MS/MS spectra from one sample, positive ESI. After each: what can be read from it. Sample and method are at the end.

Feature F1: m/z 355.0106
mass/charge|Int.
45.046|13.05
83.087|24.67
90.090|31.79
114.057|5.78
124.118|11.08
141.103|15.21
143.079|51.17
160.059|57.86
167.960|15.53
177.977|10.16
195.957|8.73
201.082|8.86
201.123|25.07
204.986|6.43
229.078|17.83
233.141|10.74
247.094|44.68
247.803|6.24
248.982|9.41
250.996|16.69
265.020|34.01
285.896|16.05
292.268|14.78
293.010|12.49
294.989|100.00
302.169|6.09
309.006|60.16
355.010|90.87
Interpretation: Mass differences fit CH2O2 to 309.006, C2H4O2 to 294.989. Low-mass fragments fit 141.103 C7H13N2O+, 90.090 C4H12NO+. Retention time: 53.7 min.

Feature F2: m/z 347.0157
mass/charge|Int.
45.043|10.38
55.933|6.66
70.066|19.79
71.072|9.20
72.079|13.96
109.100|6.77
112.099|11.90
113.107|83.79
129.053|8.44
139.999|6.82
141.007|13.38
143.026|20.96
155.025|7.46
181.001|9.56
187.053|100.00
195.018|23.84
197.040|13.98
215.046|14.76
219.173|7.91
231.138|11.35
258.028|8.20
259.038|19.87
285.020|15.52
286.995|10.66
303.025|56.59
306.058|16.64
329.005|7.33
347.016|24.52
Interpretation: Mass differences fit CO2 to 303.025, C2H4O2 to 286.995. Low-mass fragments fit 113.107 C6H13N2+, 70.066 C4H8N+. Retention time: 53.7 min.

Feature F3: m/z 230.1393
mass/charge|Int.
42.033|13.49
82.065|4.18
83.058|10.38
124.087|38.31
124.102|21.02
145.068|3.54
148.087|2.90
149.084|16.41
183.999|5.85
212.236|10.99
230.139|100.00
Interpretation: Composition C12H16N5+; not identified further. This scan alone may not settle the call. Retention time: 53.7 min.

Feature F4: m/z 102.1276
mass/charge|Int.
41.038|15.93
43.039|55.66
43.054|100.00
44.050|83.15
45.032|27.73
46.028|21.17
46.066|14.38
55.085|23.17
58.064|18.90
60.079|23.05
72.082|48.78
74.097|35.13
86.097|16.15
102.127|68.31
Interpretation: Composition C6H16N+; not identified further. This scan alone may not settle the call. Retention time: 53.8 min.

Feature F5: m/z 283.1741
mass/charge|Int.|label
45.034|100.00|C2H5O+
89.060|79.64|C4H9O2+
95.085|9.79|C7H11+
97.103|10.58|
99.080|10.33|C6H11O+
119.086|12.77|C9H11+
133.086|17.61|C6H13O3+
177.088|11.65|
177.104|8.07|
Interpretation: Tentatively Hexaethylene glycol, OCCOCCOCCOCCOCCOCCO (C12H26O7, [M+H]+). Class: Organooxygen compounds. Confidence 0.68. Retention time: 53.9 min.
Candidates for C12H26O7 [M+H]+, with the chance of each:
- Hexaethylene glycol, OCCOCCOCCOCCOCCOCCO: 0.68
- something else: 0.32

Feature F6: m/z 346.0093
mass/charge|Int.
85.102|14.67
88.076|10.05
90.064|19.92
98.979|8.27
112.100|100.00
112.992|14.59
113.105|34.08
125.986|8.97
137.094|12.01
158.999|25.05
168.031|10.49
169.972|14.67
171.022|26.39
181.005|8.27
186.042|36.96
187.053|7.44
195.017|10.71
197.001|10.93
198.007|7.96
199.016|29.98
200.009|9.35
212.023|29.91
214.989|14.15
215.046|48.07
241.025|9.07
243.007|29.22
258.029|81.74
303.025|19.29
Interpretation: Low-mass fragments fit 88.076 C4H10NO+, 85.102 C6H13+. Retention time: 54.0 min.

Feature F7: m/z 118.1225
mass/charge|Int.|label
44.050|17.41|C2H6N+ (loss of C4H10O)
45.035|9.25|
58.066|80.27|C3H8N+ (loss of C3H8O)
59.073|100.00|
72.080|18.32|C4H10N+ (loss of C2H6O)
74.097|6.65|C4H12N+ (loss of C2H4O)
86.097|10.51|C5H12N+ (loss of CH4O)
100.112|14.34|C6H14N+ (loss of H2O)
118.122|11.12|C6H16NO+ precursor
Interpretation: Likely N,N-Diethylethanolamine, CCN(CC)CCO (C6H15NO, [M+H]+). Class: Organonitrogen compounds. Confidence 0.80. Retention time: 54.0 min.
Candidates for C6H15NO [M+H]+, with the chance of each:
- N,N-Diethylethanolamine, CCN(CC)CCO: 0.80
- something else: 0.20

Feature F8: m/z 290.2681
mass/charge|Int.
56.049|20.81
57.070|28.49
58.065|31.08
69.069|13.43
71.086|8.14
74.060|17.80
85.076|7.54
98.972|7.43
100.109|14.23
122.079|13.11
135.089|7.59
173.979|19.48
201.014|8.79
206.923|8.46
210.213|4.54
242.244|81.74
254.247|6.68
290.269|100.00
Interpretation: Ion C16H36NO3+, likely [M+H]+ of C16H35NO3; structure open. Retention time: 54.1 min.

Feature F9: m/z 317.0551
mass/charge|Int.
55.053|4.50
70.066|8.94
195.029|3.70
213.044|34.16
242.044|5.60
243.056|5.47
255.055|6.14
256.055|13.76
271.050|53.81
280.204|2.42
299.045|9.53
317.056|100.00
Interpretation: Mass differences fit H2O to 299.045, CH2O2 to 271.050, C2H2O3 to 243.056. Formula candidates: C15H10FN2O5+ (59% of fragment height); C10H13N4O6S+ (67% of fragment height); C13H14N2NaO4S+ (59% of fragment height). If right, neutral C15H9FN2O5, [M+H]+. If C15H10FN2O5+: fragments: 299.045 C15H8FN2O4+, 271.050 C14H8FN2O3+, 255.055 C14H8FN2O2+, 243.056 C13H8FN2O2+, 195.029 C9H7O5+. Retention time: 54.1 min.

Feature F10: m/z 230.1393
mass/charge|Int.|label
44.050|25.88|C2H6N+
82.065|44.17|C5H8N+
85.101|1.96|C6H13+
98.978|10.44|
101.963|13.00|
107.059|30.35|
123.091|17.22|C7H11N2+
124.087|32.32|C6H10N3+
125.088|3.06|
146.085|8.28|
148.086|23.19|C8H10N3+ (loss of C4H6N2)
149.079|26.88|
158.956|2.02|
172.083|11.80|
189.114|21.67|C10H13N4+ (loss of C2H3N)
212.093|1.93|
212.241|4.51|
230.139|100.00|C12H16N5+ precursor
Interpretation: Composition C12H16N5+; not identified further. Class: Diazines. This scan alone may not settle the call. Confidence 0.96. Retention time: 54.2 min.

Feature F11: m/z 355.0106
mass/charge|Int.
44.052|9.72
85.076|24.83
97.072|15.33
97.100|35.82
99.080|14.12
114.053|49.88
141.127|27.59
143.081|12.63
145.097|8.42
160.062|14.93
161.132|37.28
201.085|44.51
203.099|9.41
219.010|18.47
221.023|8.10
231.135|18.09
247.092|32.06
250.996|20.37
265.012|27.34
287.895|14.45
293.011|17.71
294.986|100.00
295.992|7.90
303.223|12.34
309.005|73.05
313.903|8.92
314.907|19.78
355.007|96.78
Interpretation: Mass differences fit CH2O2 to 309.005. Low-mass fragments fit 143.081 C6H11N2O2+, 85.076 C4H9N2+. Retention time: 54.3 min.

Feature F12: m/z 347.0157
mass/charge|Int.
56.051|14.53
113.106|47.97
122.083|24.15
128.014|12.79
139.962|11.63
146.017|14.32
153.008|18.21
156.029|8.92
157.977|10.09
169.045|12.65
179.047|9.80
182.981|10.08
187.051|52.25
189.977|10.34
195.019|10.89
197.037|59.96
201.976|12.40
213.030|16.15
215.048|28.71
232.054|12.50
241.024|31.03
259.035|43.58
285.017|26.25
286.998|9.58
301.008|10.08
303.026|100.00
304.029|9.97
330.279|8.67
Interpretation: Mass differences fit CO2 to 303.026. Low-mass fragments fit 113.106 C6H13N2+. Retention time: 54.3 min.

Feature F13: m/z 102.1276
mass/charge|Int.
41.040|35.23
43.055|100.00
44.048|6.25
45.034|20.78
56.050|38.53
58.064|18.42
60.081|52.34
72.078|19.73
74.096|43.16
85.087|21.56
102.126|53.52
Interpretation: Composition C6H16N+; not identified further. This scan alone may not settle the call. Retention time: 54.4 min.

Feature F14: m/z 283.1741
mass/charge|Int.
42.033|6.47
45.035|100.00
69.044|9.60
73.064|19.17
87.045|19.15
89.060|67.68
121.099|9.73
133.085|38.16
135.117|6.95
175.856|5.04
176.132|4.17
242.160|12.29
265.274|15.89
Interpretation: Low-mass fragments fit 135.117 C10H15+, 89.060 C4H9O2+, 87.045 C4H7O2+, 69.044 C3H5N2+, 42.033 C2H4N+. Retention time: 54.4 min.

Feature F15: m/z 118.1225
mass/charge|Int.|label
44.050|20.52|C2H6N+ (loss of C4H10O)
45.034|11.83|C2H5O+ (loss of C4H11N)
58.065|71.24|C3H8N+ (loss of C3H8O)
59.073|100.00|
72.081|12.12|C4H10N+ (loss of C2H6O)
74.096|8.72|C4H12N+ (loss of C2H4O)
86.096|6.07|C5H12N+ (loss of CH4O)
100.112|9.66|C6H14N+ (loss of H2O)
118.121|4.03|
Interpretation: Likely N,N-Diethylethanolamine, CCN(CC)CCO (C6H15NO, [M+H]+). Class: Organonitrogen compounds. Confidence 0.80. Retention time: 54.5 min.
Candidates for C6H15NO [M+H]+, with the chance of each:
- N,N-Diethylethanolamine, CCN(CC)CCO: 0.80
- something else: 0.20

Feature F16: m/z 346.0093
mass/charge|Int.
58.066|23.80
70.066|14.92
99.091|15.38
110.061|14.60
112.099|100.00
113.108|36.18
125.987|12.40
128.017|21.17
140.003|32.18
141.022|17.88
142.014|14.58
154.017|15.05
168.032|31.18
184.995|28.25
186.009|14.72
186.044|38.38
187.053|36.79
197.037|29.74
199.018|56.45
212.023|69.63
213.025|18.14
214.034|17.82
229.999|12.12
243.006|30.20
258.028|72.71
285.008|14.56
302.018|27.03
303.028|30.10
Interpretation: Low-mass fragments fit 142.014 C5H4NO4+, 113.108 C6H13N2+, 110.061 C6H8NO+, 99.091 C5H11N2+, 70.066 C4H8N+, 58.066 C3H8N+. Retention time: 54.6 min.

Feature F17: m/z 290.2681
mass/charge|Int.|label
43.055|20.47|C3H7+
44.050|9.50|C2H6N+
56.049|9.47|C3H6N+
57.071|4.79|
58.066|4.05|C3H8N+
74.061|30.22|
88.072|17.03|
110.974|6.95|
118.086|19.25|C5H12NO2+
122.081|32.59|C4H12NO3+
175.044|5.00|
206.091|6.85|
206.134|7.76|
242.247|100.00|C15H32NO+ (loss of CH4O2)
248.144|5.19|
290.269|86.08|C16H36NO3+ precursor
Interpretation: Tentatively N,N-bis(2-hydroxyethyl)dodecan-1-amine oxide, CCCCCCCCCCCC[N+]([O-])(CCO)CCO or a related isomer (C16H35NO3, [M+H]+). Class: Organonitrogen compounds. Confidence 0.50. Retention time: 54.6 min.
Candidates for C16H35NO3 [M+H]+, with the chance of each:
- N,N-bis(2-hydroxyethyl)dodecan-1-amine oxide, CCCCCCCCCCCC[N+]([O-])(CCO)CCO: 0.29
- something else: 0.71

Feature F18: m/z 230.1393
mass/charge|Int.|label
42.034|25.27|C2H4N+
59.060|16.27|C2H7N2+
59.075|2.59|
62.058|2.24|
71.930|3.74|
74.096|5.91|C4H12N+
82.064|1.86|C5H8N+
107.059|14.29|C6H7N2+
124.087|43.07|C6H10N3+
137.984|8.31|
149.046|2.85|
160.112|3.62|
189.106|2.98|
203.055|3.26|
230.138|100.00|C12H16N5+ precursor
Interpretation: Composition C12H16N5+; not identified further. Class: Diazines. This scan alone may not settle the call. Confidence 0.91. Retention time: 54.8 min.

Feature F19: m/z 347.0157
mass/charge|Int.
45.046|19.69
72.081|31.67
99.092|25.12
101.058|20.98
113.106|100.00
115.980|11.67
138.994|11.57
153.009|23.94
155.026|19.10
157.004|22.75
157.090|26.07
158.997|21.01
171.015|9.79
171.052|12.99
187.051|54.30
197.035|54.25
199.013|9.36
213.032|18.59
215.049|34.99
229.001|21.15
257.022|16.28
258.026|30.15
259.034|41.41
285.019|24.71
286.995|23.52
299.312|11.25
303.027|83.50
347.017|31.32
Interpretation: Mass differences fit CO2 to 303.027, C2H4O2 to 286.995. Low-mass fragments fit 113.106 C6H13N2+, 99.092 C5H11N2+, 72.081 C4H10N+. Retention time: 54.8 min.

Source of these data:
Organism or sample type: Homo sapiens
MS platform: 6545 Q-TOF LC/MS
Dose: 2 uL injection
Title: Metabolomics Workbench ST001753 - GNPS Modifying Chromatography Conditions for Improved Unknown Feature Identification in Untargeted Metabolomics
Keywords: GNPS
Repository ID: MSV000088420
